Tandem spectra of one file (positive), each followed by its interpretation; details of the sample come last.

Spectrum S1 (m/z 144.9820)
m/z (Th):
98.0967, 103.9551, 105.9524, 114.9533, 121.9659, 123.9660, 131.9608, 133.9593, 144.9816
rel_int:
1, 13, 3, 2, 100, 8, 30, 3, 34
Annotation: Reads as inorganic or metal-containing ion. Confidence 0.80. RT = 14.5 min

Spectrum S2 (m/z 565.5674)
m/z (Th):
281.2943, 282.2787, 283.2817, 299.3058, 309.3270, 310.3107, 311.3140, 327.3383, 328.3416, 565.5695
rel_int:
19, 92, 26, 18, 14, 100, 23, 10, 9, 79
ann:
C18H37N2+, C18H36NO+, -, C18H39N2O+, C20H41N2+, C20H40NO+, -, C20H43N2O+, -, C36H73N2O2+ precursor
Annotation: Likely N-[2-(hexadecanoylamino)ethyl]octadecanamide, CCCCCCCCCCCCCCCCCC(=O)NCCNC(=O)CCCCCCCCCCCCCCC or a close isomer (C36H72N2O2, [M+H]+). Class: Fatty Acyls. Confidence 0.73. RT = 13.6 min.
Possible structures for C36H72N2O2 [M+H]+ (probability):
- N-[2-(hexadecanoylamino)ethyl]octadecanamide, CCCCCCCCCCCCCCCCCC(=O)NCCNC(=O)CCCCCCCCCCCCCCC (0.73)
- none of these (0.27)

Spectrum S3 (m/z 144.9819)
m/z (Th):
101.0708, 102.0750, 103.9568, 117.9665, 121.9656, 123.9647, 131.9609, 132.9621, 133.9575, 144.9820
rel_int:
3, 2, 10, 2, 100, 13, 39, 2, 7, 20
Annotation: Reads as inorganic or metal-containing ion. Confidence 0.80. RT = 14.0 min

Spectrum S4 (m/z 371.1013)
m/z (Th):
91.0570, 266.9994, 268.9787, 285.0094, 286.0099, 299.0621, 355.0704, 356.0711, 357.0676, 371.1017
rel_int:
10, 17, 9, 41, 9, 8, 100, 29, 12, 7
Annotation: Reads as siloxane background ion. Confidence 0.95. RT = 14.0 min

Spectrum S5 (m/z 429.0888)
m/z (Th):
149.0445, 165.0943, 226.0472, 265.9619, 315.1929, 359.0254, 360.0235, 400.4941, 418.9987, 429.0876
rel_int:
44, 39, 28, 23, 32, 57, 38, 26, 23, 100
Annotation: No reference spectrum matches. No formula scored well. RT = 13.6 min

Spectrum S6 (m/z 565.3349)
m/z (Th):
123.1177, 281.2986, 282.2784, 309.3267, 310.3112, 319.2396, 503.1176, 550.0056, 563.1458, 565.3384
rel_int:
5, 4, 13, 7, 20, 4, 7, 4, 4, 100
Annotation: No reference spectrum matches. No formula scored well. RT = 13.3 min

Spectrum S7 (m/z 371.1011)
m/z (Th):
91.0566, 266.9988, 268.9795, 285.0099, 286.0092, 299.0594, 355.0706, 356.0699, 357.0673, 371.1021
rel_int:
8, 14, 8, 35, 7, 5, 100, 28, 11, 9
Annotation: Reads as siloxane background ion. Confidence 0.95. RT = 13.3 min

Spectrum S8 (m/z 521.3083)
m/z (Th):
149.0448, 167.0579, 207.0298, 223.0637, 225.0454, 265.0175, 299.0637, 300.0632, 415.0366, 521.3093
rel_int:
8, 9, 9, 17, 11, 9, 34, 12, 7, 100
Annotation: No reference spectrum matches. No formula scored well. RT = 13.8 min

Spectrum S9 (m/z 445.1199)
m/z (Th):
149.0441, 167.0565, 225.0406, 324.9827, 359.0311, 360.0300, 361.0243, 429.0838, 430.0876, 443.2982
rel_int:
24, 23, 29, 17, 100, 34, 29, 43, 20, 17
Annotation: Tentative composition C23H20F3N2O2S+. Another ion of the same compound would help confirm this. RT = 14.2 min

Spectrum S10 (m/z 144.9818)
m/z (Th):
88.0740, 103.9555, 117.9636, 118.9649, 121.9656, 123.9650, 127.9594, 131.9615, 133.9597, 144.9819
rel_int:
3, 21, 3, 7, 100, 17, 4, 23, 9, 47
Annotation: Reads as inorganic or metal-containing ion. Confidence 0.80. RT = 13.3 min

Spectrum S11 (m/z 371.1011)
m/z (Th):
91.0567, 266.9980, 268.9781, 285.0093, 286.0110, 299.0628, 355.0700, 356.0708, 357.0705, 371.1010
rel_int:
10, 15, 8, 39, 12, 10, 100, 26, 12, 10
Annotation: Reads as siloxane background ion. Confidence 0.95. RT = 13.3 min

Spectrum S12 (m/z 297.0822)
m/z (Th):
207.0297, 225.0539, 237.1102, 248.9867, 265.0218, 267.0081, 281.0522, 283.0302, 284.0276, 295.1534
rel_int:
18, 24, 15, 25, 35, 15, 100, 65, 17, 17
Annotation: Tentatively Fluzinamide, CNC(=O)N1CC(Oc2cccc(C(F)(F)F)c2)C1 (C12H13F3N2O2, [M+Na]+). Much of the strong signal is not assigned to this ion. RT = 13.6 min

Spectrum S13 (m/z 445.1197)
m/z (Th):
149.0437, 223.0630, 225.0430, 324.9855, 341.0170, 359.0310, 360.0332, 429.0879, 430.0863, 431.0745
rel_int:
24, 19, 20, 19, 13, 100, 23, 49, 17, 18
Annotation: Tentative composition C23H20F3N2O2S+. Another ion of the same compound would help confirm this. Much of the strong signal is not assigned to this ion. RT = 14.2 min

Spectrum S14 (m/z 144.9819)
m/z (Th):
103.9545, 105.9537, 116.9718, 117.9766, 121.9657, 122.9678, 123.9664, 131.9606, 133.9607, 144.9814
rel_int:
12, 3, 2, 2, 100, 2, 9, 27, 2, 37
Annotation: Reads as inorganic or metal-containing ion. Confidence 0.80. RT = 13.9 min

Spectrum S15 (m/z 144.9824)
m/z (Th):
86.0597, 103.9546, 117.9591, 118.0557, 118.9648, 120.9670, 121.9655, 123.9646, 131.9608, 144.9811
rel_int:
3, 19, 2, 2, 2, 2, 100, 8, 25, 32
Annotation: Reads as inorganic or metal-containing ion. Confidence 0.80. RT = 13.4 min

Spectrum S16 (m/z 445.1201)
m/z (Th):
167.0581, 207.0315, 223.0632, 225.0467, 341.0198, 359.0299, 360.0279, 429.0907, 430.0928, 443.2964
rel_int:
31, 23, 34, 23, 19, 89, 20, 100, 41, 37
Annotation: Tentative composition C23H20F3N2O2S+. Another ion of the same compound would help confirm this. RT = 14.2 min

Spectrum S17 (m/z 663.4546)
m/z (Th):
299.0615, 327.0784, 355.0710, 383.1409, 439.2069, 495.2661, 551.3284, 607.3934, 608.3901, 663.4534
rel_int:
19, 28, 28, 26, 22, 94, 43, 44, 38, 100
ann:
-, C18H16O4P+, -, C22H24O4P+, -, C30H40O4P+ (C12H24 lost), C34H48O4P+ (C8H16 lost), C38H56O4P+ (C4H8 lost), -, C42H64O4P+ precursor
Annotation: [M+H]+ of C42H63O4P; a weak lead is Tris(2,4-di-tert-butylphenyl)phosphate, CC(C)(C)c1ccc(OP(=O)(Oc2ccc(C(C)(C)C)cc2C(C)(C)C)Oc2ccc(C(C)(C)C)cc2C(C)(C)C)c(C(C)(C)C)c1 or something close to it. Class: Organic phosphoric acids and derivatives. Confidence 0.57. RT = 14.0 min.
Possible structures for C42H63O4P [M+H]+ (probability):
- Tris(2,4-di-tert-butylphenyl)phosphate, CC(C)(C)c1ccc(OP(=O)(Oc2ccc(C(C)(C)C)cc2C(C)(C)C)Oc2ccc(C(C)(C)C)cc2C(C)(C)C)c(C(C)(C)C)c1 (0.40)
- tris(2,6-ditert-butylphenyl) phosphate, CC(C)(C)c1cccc(C(C)(C)C)c1OP(=O)(Oc1c(C(C)(C)C)cccc1C(C)(C)C)Oc1c(C(C)(C)C)cccc1C(C)(C)C (0.06)
- tris(2,5-ditert-butylphenyl) phosphate, CC(C)(C)c1ccc(C(C)(C)C)c(OP(=O)(Oc2cc(C(C)(C)C)ccc2C(C)(C)C)Oc2cc(C(C)(C)C)ccc2C(C)(C)C)c1 (0.03)
- none of these (0.51)

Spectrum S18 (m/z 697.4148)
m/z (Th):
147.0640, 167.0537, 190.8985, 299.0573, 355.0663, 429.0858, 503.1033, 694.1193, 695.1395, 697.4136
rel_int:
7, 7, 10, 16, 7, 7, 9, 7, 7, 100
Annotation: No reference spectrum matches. No formula scored well. RT = 13.4 min

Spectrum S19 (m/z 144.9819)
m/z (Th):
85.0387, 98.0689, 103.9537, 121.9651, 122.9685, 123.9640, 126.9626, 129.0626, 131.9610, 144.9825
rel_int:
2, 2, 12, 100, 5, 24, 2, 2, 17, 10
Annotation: Reads as inorganic or metal-containing ion. Confidence 0.80. RT = 13.4 min

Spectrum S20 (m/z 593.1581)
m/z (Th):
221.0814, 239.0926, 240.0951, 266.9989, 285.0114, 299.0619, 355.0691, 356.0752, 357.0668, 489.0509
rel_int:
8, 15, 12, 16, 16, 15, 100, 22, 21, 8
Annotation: Reads as siloxane background ion. Confidence 0.95. RT = 14.4 min

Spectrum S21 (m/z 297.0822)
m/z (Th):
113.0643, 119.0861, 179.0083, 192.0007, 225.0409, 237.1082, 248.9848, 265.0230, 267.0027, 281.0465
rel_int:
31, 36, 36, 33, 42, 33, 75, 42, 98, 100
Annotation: Tentative composition C12H13F3N2NaO2+. Much of the strong signal is not assigned to this ion. RT = 14.2 min

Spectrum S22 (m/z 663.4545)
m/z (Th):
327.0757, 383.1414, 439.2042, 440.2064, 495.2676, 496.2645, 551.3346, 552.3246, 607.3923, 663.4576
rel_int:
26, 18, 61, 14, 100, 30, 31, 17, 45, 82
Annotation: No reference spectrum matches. No formula scored well. Neutral losses: C4H8 to 607.3923. RT = 14.0 min

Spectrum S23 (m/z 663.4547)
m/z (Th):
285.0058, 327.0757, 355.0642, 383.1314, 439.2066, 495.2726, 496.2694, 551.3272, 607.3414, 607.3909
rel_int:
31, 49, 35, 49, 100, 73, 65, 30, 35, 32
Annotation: Ion formula C42H64O4P+; adduct and structure open. This scan alone may not settle the call. RT = 14.0 min

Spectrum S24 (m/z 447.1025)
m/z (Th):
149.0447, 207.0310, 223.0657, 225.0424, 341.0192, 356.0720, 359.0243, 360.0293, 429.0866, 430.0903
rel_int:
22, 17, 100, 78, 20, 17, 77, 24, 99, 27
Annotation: Reads as siloxane background ion. Confidence 0.95. RT = 13.3 min

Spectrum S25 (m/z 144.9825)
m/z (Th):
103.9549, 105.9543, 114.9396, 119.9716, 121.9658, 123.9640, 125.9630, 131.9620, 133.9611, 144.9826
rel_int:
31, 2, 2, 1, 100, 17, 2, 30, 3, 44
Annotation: Reads as inorganic or metal-containing ion. Confidence 0.80. RT = 13.9 min

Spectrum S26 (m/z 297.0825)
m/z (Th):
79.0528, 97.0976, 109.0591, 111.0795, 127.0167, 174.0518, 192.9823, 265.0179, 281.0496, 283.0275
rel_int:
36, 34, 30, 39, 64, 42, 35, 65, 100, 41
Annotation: Tentatively Fluzinamide, CNC(=O)N1CC(Oc2cccc(C(F)(F)F)c2)C1 (C12H13F3N2O2, [M+Na]+). RT = 13.3 min

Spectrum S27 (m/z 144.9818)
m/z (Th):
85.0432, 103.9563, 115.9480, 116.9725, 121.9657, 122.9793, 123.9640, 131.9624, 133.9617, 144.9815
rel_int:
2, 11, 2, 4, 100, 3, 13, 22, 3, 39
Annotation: Reads as inorganic or metal-containing ion. Confidence 0.80. RT = 13.3 min

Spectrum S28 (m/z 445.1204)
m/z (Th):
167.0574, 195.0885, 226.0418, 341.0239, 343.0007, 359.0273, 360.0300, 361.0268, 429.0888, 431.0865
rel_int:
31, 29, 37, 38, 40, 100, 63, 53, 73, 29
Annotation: Reads as siloxane background ion. Confidence 0.95. RT = 14.4 min

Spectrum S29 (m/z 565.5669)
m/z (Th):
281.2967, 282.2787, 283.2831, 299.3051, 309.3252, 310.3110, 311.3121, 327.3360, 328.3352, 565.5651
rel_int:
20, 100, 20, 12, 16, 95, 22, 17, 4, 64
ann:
-, C18H36NO+, -, C18H39N2O+, C20H41N2+, C20H40NO+, -, C20H43N2O+, -, C36H73N2O2+ precursor
Annotation: Likely N-[2-(hexadecanoylamino)ethyl]octadecanamide, CCCCCCCCCCCCCCCCCC(=O)NCCNC(=O)CCCCCCCCCCCCCCC or a close isomer (C36H72N2O2, [M+H]+). Class: Fatty Acyls. Confidence 0.73. RT = 13.6 min.
Possible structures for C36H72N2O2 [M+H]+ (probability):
- N-[2-(hexadecanoylamino)ethyl]octadecanamide, CCCCCCCCCCCCCCCCCC(=O)NCCNC(=O)CCCCCCCCCCCCCCC (0.73)
- none of these (0.27)

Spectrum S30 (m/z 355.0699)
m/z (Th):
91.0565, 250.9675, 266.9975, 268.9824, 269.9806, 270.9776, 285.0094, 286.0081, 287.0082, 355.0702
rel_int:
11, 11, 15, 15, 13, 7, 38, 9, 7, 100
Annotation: Reads as siloxane background ion. Confidence 0.95. RT = 13.9 min

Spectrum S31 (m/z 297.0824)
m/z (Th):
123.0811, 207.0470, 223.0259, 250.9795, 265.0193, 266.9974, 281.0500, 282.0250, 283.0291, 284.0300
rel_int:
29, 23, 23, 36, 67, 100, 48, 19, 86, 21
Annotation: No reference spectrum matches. No formula scored well. RT = 13.5 min

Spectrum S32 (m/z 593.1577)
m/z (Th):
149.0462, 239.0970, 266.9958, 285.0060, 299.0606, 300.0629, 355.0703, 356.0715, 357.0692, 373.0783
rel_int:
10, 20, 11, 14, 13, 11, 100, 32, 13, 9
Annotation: Reads as siloxane background ion. Confidence 0.95. RT = 14.5 min

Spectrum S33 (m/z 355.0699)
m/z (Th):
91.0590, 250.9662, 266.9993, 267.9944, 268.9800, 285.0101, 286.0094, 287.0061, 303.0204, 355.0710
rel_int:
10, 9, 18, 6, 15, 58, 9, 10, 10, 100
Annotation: Reads as siloxane background ion. Confidence 0.95. RT = 13.9 min

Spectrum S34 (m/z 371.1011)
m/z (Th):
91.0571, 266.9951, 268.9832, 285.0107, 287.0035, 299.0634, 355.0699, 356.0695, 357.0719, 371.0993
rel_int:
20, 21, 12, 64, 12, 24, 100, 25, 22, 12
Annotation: Reads as siloxane background ion. Confidence 0.95. RT = 13.5 min

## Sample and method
Acquired on: maXis 4G
Sample metadata: run type: blank
Project: Nobel twin study blood plasma
Keywords: blood, serum, twins, NAFLD, Cirrhosis
MassIVE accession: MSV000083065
